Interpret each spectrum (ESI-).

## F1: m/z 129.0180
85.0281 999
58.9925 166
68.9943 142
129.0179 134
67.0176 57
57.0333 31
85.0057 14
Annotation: Tentative composition C5H5O4-. Observed at 411 s. Collision energy 35.

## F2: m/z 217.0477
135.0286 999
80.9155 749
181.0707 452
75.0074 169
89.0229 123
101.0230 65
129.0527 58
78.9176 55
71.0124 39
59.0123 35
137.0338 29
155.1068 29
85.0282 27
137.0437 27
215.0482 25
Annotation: [M+Cl]- of C6H14O6; a weak lead is Mannitol, OCC(O)C(O)C(O)C(O)CO or something close to it. Observed at 411 s. Collision energy 35.

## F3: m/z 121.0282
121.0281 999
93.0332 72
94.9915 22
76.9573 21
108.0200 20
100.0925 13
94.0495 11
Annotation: Neutral losses: CO to 93.0332. Small ions: 108.0200 C4H2N3O-. No confident formula. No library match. Observed at 418 s. Collision energy 35.

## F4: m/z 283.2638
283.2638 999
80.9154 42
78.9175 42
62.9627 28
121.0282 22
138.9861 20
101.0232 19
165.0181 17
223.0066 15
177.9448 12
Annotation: Tentative composition C18H35O2-. Observed at 418 s. Collision energy 35.

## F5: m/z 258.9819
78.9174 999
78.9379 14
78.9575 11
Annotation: Reads as inorganic or metal-containing ion. This scan alone may not settle the call. Confidence 0.78. Observed at 421 s. Collision energy 35.

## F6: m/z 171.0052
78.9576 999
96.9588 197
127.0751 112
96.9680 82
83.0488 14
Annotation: C3H8O6P-; most likely C3H9O6P as [M-H]-. No structure assigned. The spectrum may be mixed. Observed at 424 s. Collision energy 35.

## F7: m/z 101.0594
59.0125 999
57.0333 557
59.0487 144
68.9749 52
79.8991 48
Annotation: Neutral losses: C2H2O to 59.0487, C3H6 to 59.0125. No confident formula. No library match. Observed at 427 s. Collision energy 35.

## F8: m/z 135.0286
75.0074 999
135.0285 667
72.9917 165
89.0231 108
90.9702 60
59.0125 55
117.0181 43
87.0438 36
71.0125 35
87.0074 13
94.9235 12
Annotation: Neutral losses: CH2O2 to 89.0231, C2H4O2 to 75.0074. No confident formula. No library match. Observed at 427 s. Collision energy 35.

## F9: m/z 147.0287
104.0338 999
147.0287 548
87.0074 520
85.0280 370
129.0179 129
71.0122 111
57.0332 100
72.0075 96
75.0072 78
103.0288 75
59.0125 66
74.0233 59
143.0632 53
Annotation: Neutral losses: H2O to 129.0179, C2H4O2 to 87.0074. No confident formula. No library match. Observed at 430 s. Collision energy 35.

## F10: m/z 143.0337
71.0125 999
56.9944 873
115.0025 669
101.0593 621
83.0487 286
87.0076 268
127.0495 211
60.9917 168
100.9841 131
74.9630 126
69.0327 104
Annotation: Possibly a dimer of the ion at 71.0125. Neutral losses: C2H4 to 115.0025. No confident formula. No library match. The spectrum may be mixed. Observed at 431 s. Collision energy 35.

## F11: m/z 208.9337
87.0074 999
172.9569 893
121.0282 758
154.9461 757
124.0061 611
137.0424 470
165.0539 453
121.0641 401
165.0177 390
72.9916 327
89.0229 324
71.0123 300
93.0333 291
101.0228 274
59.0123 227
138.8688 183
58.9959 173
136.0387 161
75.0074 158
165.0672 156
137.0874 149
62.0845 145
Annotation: Tentative composition C7H4Cl3O-. Some main peaks are unassigned, so the spectrum may be mixed. Observed at 434 s. Collision energy 35.

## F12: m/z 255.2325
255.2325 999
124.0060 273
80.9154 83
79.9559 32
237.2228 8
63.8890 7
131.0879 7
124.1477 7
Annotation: Composition C16H31O2-; not identified further. This scan alone may not settle the call. Observed at 437 s. Collision energy 35.

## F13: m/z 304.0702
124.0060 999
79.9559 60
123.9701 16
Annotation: Tentative composition C8H18NO9S-. Another ion of the same compound would help confirm this. Observed at 440 s. Collision energy 35.

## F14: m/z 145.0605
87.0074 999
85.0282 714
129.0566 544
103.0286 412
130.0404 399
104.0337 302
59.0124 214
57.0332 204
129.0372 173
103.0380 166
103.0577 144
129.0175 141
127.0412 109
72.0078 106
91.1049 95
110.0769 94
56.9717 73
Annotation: No confident formula. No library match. Observed at 443 s. Collision energy 40.

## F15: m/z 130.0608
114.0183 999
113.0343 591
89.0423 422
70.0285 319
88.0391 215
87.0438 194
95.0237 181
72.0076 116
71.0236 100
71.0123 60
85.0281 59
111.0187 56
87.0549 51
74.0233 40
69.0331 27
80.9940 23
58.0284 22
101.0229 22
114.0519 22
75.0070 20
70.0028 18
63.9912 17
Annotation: Neutral losses: NH3 to 113.0343, H2O + NH3 to 95.0237. No confident formula. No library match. Observed at 446 s. Collision energy 35.

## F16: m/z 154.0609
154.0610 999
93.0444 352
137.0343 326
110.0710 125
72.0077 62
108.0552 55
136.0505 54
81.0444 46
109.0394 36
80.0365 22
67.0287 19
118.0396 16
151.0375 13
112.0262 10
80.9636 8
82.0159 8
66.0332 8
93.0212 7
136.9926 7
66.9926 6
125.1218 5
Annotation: Neutral losses: NH3 to 137.0343, H2O to 136.0505, CO2 to 110.0710, CH2O2 to 108.0552. No confident formula. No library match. Observed at 453 s. Collision energy 35.

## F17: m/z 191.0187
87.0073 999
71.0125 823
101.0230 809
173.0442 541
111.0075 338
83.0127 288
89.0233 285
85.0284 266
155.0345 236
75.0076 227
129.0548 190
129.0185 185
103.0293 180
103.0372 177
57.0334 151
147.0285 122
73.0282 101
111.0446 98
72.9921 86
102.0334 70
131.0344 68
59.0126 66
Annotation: Composition C6H7O7-; not identified further. This scan alone may not settle the call. Observed at 456 s. Collision energy 35.

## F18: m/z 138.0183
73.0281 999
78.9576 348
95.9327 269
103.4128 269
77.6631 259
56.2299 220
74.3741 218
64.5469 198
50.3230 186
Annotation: Reads as inorganic or metal-containing ion. This scan alone may not settle the call. Confidence 0.75. Observed at 460 s. Collision energy 35.

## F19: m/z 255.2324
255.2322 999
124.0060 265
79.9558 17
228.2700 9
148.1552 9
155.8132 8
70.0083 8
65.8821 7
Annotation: C16H31O2-; most likely C16H32O2 as [M-H]-. No structure assigned. Observed at 463 s. Collision energy 35.

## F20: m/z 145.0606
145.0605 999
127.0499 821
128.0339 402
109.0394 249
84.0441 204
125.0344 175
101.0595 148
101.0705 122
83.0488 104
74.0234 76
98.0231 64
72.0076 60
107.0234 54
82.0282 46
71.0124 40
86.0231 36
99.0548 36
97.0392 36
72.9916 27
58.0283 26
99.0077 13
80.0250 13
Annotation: Neutral losses: NH3 to 128.0339, H2O to 127.0499, 2 H2O to 109.0394, CO2 to 101.0705. No confident formula. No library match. Observed at 469 s. Collision energy 35.

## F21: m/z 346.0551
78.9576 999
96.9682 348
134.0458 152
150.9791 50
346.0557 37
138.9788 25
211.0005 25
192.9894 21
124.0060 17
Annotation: Tentative composition C9H17NO11P-. Another ion of the same compound would help confirm this. Observed at 469 s. Collision energy 35.

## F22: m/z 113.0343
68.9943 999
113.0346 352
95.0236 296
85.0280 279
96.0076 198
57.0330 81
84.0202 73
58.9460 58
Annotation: Neutral losses: NH3 to 96.0076, H2O to 95.0236. No confident formula. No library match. Observed at 469 s. Collision energy 35.

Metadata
Organism or sample type: Mus musculus
MS platform: Thermo Q Exactive Orbitrap
Study design: Atlas of mouse fetal tissue metabolism from mid to late gestation in normal and diabetic (Akita) pregnancy, using 13C-glucose infusion of dams. Fetal brain and heart and maternal serum were compared across embryonic days and maternal genotype.
Sample: health: diabetic pregnancy (hyperglycemic); time: embryonic day 10; treatment: 13C-glucose infusion of dam for 3 hours; genotype: Akita diabetic dam; material: fetal heart
Title: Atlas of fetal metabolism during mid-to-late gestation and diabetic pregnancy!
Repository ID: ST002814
